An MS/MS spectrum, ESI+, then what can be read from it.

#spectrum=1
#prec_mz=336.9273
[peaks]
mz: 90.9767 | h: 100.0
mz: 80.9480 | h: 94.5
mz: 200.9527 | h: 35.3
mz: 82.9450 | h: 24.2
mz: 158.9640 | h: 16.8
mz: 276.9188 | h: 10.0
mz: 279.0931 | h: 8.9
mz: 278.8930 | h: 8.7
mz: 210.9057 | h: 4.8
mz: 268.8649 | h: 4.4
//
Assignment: Reads as inorganic or metal-containing ion. Elutes at 0.6 min.

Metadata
Source given for the study: environmental samples
Acquired on: Q Exactive
Study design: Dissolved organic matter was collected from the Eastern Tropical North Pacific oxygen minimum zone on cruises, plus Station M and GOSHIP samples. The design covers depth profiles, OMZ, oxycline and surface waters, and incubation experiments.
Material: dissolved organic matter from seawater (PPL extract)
Extract: solid phase extraction (PPL), methanol
Method: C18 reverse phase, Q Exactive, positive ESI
Dataset: Lab ETNP 2017 and 2018
Keywords: DOM, marine metabolomes
Repository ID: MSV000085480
